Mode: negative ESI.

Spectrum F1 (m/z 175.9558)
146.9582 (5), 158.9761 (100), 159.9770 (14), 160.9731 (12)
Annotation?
Reads as inorganic or metal-containing ion.

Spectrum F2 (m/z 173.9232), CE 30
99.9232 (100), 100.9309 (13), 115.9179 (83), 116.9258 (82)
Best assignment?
Reads as inorganic or metal-containing ion.

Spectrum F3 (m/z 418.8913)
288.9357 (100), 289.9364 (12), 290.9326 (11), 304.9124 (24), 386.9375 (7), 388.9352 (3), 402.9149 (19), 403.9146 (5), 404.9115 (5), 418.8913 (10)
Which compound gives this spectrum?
Reads as inorganic or metal-containing ion.

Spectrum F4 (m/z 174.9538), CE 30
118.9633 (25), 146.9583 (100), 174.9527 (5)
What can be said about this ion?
Probably not a sample metabolite as such: calcium adduct ion, CaC3H3O6-.

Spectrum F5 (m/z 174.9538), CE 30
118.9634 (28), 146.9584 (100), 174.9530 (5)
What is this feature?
Probably not a sample metabolite as such: calcium adduct ion, CaC3H3O6-.

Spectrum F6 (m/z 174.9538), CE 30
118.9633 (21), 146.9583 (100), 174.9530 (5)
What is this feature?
Probably not a sample metabolite as such: calcium adduct ion, CaC3H3O6-.

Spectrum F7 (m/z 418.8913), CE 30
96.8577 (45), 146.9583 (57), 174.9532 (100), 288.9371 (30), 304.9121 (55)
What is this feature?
Reads as inorganic or metal-containing ion. This scan alone may not settle the call.

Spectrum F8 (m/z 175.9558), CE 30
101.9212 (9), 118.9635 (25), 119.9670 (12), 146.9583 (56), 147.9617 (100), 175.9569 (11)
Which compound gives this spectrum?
Reads as inorganic or metal-containing ion.
